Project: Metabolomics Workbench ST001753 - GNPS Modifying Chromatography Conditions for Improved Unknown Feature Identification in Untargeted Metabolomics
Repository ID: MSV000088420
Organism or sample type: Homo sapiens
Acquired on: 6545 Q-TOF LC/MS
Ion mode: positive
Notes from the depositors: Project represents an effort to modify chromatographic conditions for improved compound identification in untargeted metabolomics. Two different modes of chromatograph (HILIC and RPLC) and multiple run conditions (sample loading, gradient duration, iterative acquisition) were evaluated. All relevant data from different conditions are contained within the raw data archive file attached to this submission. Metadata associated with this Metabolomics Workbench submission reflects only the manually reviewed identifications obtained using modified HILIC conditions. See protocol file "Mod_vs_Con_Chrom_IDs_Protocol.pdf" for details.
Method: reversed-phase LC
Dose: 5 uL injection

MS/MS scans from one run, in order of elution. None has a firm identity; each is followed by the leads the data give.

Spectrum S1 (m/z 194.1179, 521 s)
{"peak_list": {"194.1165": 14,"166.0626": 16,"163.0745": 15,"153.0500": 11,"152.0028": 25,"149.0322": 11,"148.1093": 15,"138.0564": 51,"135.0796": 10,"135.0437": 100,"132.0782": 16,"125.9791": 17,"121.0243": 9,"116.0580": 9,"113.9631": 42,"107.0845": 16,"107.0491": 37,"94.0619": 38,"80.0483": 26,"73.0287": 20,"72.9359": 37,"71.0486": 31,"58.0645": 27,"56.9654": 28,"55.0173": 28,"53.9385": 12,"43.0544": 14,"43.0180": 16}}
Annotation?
C11H16NO2+; most likely C11H15NO2 as [M+H]+. No structure assigned.
Peak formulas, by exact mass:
m/z 194.1165 C11H16NO2+ precursor
m/z 163.0745 C10H11O2+ (loss of CH5N)
m/z 135.0796 C9H11O+ (loss of C2H5NO)
m/z 135.0437 C8H7O2+ (loss of C3H9N)
m/z 107.0845 C8H11+ (loss of C3H5NO2)
m/z 107.0491 C7H7O+ (loss of C4H9NO)
m/z 80.0483 C5H6N+
m/z 73.0287 C3H5O2+
m/z 71.0486 C4H7O+
m/z 58.0645 C3H8N+
m/z 55.0173 C3H3O+
m/z 43.0544 C3H7+
m/z 43.0180 C2H3O+

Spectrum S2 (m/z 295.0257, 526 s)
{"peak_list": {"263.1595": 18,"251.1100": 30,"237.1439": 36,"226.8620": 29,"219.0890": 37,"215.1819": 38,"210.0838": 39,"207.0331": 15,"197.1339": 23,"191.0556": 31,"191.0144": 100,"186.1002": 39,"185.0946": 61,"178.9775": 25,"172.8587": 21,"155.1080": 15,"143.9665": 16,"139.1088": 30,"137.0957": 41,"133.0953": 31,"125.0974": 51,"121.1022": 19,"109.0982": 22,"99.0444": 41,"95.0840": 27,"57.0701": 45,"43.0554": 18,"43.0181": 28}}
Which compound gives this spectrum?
By mass alone: 57.0701 C4H9+, 43.0554 C3H7+, 43.0181 C2H3O+.

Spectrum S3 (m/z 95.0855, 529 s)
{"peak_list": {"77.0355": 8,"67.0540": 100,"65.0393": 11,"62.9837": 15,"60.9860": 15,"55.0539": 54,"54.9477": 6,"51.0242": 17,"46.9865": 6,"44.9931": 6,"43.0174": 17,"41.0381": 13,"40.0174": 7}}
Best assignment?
Tentative composition C7H11+. This spectrum alone may not be enough to confirm it.
Peak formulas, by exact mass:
m/z 67.0540 C5H7+ (loss of C2H4)
m/z 65.0393 C5H5+ (loss of C2H6)
m/z 55.0539 C4H7+ (loss of C3H4)
m/z 41.0381 C3H5+ (loss of C4H6)

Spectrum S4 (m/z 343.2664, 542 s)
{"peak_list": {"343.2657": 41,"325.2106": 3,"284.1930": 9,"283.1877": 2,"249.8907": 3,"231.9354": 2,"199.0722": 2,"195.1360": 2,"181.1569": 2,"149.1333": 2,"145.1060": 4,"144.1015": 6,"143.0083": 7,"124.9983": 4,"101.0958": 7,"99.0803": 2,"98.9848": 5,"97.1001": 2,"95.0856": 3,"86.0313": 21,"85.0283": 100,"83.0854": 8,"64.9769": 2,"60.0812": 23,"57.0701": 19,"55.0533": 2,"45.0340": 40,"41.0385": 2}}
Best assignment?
Tentative composition C19H36NO4+. The selected precursor is its M+1 isotope peak.

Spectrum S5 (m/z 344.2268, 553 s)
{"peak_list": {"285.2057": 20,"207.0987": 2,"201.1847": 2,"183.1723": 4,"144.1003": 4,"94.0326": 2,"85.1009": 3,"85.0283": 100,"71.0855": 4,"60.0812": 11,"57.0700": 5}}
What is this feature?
Tentative formulas, best first: C18H34NO3S+, score 0.29. By mass alone: 85.0283 C4H5O2+, 60.0812 C3H10N+, 57.0700 C4H9+. Commonly read as 85.0283 (the acylcarnitine marker), though other structures fit.

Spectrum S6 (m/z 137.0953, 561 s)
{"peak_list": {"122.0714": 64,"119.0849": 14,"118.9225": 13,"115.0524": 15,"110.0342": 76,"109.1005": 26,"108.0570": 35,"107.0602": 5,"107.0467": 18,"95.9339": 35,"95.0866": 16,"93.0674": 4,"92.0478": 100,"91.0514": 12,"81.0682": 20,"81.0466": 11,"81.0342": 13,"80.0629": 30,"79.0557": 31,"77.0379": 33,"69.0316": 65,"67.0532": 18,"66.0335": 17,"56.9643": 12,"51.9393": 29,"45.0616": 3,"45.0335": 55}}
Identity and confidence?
Tentative composition C9H13O+. Possibly formed in the source. Much of the strong signal is not assigned to this ion.

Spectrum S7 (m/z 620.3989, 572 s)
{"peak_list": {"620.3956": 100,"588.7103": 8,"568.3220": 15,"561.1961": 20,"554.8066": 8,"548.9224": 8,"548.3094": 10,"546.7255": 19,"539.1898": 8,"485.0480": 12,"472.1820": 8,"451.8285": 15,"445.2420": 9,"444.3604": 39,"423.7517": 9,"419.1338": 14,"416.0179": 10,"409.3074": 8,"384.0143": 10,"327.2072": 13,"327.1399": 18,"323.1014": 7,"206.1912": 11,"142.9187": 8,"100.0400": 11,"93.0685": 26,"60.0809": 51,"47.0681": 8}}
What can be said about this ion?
By mass alone: 100.0400 C4H6NO2+, 60.0809 C3H10N+.

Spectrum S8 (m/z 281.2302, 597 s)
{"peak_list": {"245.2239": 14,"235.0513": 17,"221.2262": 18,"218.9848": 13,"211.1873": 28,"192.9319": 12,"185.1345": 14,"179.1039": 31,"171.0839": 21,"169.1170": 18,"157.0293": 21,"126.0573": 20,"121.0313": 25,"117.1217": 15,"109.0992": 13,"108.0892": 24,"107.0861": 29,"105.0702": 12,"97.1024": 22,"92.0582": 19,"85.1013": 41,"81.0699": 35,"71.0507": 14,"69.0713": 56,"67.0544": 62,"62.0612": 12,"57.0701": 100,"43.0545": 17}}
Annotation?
By mass alone: 107.0861 C8H11+, 85.1013 C6H13+, 81.0699 C6H9+, 67.0544 C5H7+, 57.0701 C4H9+, 43.0545 C3H7+.

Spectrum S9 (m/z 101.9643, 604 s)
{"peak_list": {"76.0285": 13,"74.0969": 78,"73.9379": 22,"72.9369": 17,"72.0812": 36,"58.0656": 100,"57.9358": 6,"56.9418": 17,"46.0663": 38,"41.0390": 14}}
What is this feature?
Losses from the precursor: CH3NO to 56.9418.

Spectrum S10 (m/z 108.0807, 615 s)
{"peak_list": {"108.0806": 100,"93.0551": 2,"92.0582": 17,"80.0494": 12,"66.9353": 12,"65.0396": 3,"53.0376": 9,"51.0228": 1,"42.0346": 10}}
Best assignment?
C7H10N+; most likely C7H9N as [M+H]+. No structure assigned.
Peak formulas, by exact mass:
m/z 108.0806 C7H10N+ precursor
m/z 80.0494 C5H6N+ (loss of C2H4)
m/z 65.0396 C5H5+ (loss of C2H5N)
m/z 53.0376 C4H5+ (loss of C3H5N)
m/z 51.0228 C4H3+ (loss of C3H7N)
m/z 42.0346 C2H4N+ (loss of C5H6)
Ranked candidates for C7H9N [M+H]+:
3-ethylpyridine, CCc1cccnc1 27%
2,6-Dimethylpyridine, Cc1cccc(C)n1 11%
not listed 62%

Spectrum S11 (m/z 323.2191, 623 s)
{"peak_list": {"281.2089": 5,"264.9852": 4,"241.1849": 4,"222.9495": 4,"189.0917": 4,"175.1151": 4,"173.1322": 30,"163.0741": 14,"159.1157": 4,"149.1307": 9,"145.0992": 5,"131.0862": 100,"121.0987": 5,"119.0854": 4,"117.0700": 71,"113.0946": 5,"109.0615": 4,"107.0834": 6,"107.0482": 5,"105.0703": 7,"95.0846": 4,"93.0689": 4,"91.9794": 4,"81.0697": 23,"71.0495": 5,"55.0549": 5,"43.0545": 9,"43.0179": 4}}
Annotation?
Tentative formulas, best first: C17H32NaO4+, score 0.14. By mass alone: 173.1322 C13H17+, 117.0700 C9H9+, 105.0703 C8H9+, 81.0697 C6H9+, 43.0545 C3H7+.

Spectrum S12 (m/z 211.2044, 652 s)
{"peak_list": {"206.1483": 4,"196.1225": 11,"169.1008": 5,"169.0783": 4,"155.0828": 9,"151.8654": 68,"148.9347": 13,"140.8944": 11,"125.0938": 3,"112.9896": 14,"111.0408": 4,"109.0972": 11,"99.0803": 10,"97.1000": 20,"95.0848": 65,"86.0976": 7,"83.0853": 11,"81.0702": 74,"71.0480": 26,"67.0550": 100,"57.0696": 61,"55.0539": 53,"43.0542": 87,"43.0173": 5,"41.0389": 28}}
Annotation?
Tentative composition C14H27O+.
Peak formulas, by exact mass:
m/z 99.0803 C6H11O+
m/z 97.1000 C7H13+
m/z 95.0848 C7H11+
m/z 83.0853 C6H11+
m/z 81.0702 C6H9+
m/z 71.0480 C4H7O+
m/z 67.0550 C5H7+
m/z 57.0696 C4H9+
m/z 55.0539 C4H7+
m/z 43.0542 C3H7+
m/z 43.0173 C2H3O+
m/z 41.0389 C3H5+

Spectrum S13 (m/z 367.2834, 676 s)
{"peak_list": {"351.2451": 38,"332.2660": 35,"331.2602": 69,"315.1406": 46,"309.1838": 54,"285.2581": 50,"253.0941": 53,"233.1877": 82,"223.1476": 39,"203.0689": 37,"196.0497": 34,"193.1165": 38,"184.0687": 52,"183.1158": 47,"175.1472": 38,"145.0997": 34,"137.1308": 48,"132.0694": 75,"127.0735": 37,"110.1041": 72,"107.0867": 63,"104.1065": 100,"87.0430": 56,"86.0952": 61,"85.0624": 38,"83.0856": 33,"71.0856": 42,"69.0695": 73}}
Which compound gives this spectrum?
Losses from the precursor: 2 H2O to 331.2602. By mass alone: 104.1065 C5H14NO+, 87.0430 C4H7O2+, 86.0952 C5H12N+, 83.0856 C6H11+, 71.0856 C5H11+, 69.0695 C5H9+. Commonly read as 104.1065 (choline), 86.0952 (leucine or isoleucine immonium), though other structures fit.

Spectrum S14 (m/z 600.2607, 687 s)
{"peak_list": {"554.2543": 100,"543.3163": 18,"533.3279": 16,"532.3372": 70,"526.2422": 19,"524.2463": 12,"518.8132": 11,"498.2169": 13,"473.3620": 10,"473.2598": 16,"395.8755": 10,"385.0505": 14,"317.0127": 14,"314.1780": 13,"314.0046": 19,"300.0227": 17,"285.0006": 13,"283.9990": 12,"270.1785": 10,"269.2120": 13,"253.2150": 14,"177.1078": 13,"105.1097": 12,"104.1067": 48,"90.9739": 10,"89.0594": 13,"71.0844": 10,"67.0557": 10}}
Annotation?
Losses from the precursor: CH2O2 to 554.2543. By mass alone: 104.1067 C5H14NO+, 89.0594 C4H9O2+, 71.0844 C5H11+. Commonly read as 104.1067 (choline), though other structures fit.

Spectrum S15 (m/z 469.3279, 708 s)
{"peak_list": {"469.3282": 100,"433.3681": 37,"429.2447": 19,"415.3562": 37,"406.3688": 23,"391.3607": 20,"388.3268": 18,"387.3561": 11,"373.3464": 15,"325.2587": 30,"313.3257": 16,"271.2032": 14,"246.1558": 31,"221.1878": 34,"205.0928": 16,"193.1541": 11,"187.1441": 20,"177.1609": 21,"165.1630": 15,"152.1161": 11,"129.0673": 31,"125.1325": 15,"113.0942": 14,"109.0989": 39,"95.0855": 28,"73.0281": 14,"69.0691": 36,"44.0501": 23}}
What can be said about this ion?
Tentative composition C28H46NaO4+. Another ion of the same compound would help confirm this.

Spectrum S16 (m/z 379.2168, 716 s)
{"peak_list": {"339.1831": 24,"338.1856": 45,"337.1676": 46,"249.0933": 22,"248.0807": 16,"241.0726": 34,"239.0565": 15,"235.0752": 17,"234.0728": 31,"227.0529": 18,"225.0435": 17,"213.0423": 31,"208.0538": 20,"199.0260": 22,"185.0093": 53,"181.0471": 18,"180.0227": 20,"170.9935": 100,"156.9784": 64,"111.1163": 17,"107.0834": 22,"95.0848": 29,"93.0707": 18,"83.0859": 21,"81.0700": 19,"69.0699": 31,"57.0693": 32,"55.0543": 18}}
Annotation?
Losses from the precursor: C3H6 to 337.1676. By mass alone: 111.1163 C8H15+, 93.0707 C7H9+, 83.0859 C6H11+, 81.0700 C6H9+, 69.0699 C5H9+, 57.0693 C4H9+, 55.0543 C4H7+.

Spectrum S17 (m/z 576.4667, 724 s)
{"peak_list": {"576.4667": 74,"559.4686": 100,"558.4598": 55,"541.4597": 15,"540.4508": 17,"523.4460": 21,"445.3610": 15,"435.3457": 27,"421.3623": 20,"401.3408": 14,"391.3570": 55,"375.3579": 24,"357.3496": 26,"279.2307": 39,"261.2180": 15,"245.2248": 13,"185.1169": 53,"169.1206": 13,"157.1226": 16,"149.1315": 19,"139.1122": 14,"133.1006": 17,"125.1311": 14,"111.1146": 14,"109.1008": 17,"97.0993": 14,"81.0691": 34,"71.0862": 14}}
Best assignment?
By mass alone: 157.1226 C9H17O2+, 139.1122 C9H15O+, 133.1006 C10H13+, 125.1311 C9H17+, 109.1008 C8H13+, 71.0862 C5H11+.

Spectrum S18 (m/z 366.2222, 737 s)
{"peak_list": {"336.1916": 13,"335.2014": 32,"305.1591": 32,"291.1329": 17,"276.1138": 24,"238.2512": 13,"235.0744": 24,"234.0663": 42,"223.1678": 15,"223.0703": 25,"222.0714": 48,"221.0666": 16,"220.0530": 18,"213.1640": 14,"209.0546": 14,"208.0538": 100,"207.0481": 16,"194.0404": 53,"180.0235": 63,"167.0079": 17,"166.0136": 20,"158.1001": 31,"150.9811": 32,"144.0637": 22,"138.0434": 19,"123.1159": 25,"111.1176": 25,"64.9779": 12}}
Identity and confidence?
By mass alone: 111.1176 C8H15+.

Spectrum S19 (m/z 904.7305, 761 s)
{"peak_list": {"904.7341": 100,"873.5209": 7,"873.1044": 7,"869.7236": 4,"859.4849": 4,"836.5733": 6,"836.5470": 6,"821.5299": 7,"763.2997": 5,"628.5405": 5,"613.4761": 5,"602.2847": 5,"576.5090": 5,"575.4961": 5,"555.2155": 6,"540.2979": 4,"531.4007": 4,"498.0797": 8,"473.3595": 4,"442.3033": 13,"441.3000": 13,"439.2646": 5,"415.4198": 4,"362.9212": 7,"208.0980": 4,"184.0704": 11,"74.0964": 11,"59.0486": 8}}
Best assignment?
By mass alone: 74.0964 C4H12N+, 59.0486 C3H7O+.
